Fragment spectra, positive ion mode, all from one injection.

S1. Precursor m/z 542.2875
107.0490	8	C7H7O+
119.0854	5	C9H11+
133.1010	15	C10H13+
147.1165	4	C11H15+
170.1536	8	C10H20NO+
171.1164	3	C13H15+
171.1571	4
173.1321	4	C13H17+
175.1480	3	C13H19+
183.1163	3	C14H15+
279.2096	6	C21H27+
378.2399	4	C23H33NNaO2+
524.2775	3	C32H39NNaO4+ (H2O lost)
542.2868	100	C32H41NNaO5+ (precursor)
Call: C32H41NNaO5+; most likely C32H41NO5 as [M+Na]+. No structure assigned. This ion alone may not settle the call. (p = 0.89). Elutes at 7.7 min.

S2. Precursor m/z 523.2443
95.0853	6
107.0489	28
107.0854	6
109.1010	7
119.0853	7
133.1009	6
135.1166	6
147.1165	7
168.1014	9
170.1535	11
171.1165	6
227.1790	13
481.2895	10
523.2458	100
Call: By mass alone: 171.1165 C13H15+, 170.1535 C10H20NO+, 147.1165 C11H15+, 135.1166 C10H15+, 133.1009 C10H13+, 119.0853 C9H11+, 109.1010 C8H13+, 107.0854 C8H11+, 107.0489 C7H7O+, 95.0853 C7H11+. No confident formula. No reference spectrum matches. Elutes at 7.7 min.

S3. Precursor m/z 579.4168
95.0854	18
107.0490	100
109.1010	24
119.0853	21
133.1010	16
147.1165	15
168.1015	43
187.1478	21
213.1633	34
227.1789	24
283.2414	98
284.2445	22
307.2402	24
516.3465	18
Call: By mass alone: 147.1165 C11H15+, 133.1010 C10H13+, 119.0853 C9H11+, 109.1010 C8H13+, 107.0490 C7H7O+, 95.0854 C7H11+. No confident formula. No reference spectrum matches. Elutes at 7.7 min.

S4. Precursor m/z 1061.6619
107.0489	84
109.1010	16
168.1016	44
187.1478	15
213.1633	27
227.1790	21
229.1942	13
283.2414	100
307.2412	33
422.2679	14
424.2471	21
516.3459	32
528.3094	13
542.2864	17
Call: By mass alone: 109.1010 C8H13+, 107.0489 C7H7O+. No confident formula. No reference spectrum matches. Elutes at 7.7 min.

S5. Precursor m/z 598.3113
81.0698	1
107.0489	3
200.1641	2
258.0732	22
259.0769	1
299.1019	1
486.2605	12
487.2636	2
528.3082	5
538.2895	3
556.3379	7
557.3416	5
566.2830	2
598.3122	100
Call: Neutral losses: C2H4O2 to 538.2895. By mass alone: 107.0489 C7H7O+. Candidate ion formulas, none certain: C32H44N3O8+ (77% of fragment height). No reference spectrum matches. Elutes at 7.7 min.

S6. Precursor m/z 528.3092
95.0853	25	C7H11+
107.0489	100	C7H7O+
107.0852	29	C8H11+
109.1009	32	C8H13+
119.0853	45	C9H11+
126.0183	23	C5H4NO3+
133.1009	53	C10H13+
135.1165	32	C10H15+
147.1164	33	C11H15+
173.1320	27	C13H17+
229.1945	54	C17H25+
354.2053	26	C22H28NO3+
422.2677	28	C27H36NO3+
528.3099	43	C34H42NO4+ (precursor)
Call: Best ion formula, uncertain: C34H42NO4+. (p = 0.77). Elutes at 7.7 min.
Ranked candidates for C34H41NO4 [M+H]+: C=CC(C)=CC1(C)C=C(C)C2C3CC(C)CC(C)C3C3Oc4ccc(cc4)CC4C(=O)NC(=O)C4C(=O)C1C32: 0.14; C=CC(C)=CC1(C)C=C(C)C2C3CC(C)CC(C)C3C3Oc4ccc(cc4)CC4(O)C=C(C(=O)N4)C(=O)C1C32: 0.10; Phomapyrrolidone B, CC1=CC2(C)C(=C(C)C3C4CC(C)CC(C)C4C4Oc5ccc(cc5)CC5C(O)=NC(=O)C5C(=O)C2C43)C1C: 0.08; CC1=CC2(C)C(=C(C)C3C4CC(C)CC(C)C4C4Oc5ccc(cc5)CC5(O)C=C(C(=O)C2C43)C(O)=N5)C1C: 0.03; other: 0.65

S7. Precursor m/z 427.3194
69.0698	98	C5H9+
83.0853	33	C6H11+
95.0853	28	C7H11+
107.0489	99	C7H7O+
108.0522	32
119.0853	41	C9H11+
168.1015	75
169.1049	33
199.1477	29	C15H19+
217.1582	63	C15H21O+
218.1616	70
385.2555	100
409.3085	44	C28H41O2+ (H2O lost)
427.3194	34	C28H43O3+ (precursor)
Call: Composition C28H43O3+; not identified further. (p = 0.99). Elutes at 7.7 min.

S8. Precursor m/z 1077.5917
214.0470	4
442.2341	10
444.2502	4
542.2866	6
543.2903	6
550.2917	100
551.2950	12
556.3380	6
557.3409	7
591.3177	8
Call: Best ion formula, uncertain: C68H82N2NaO8+. This ion alone may not settle the call. Some main peaks are unassigned, so the spectrum may be mixed. Elutes at 7.7 min.

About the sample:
Organism or sample type: Alternaria
Mass spectrometer: Q Exactive
Preparation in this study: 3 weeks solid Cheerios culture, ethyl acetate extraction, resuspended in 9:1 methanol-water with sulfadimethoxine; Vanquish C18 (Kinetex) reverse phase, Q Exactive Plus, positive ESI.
Material: fungal culture extract
Method: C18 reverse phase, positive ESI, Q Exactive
Extract: ethyl acetate
Time: 3 weeks
Project: Chemical and Genetic Fungal Diversity
Accession: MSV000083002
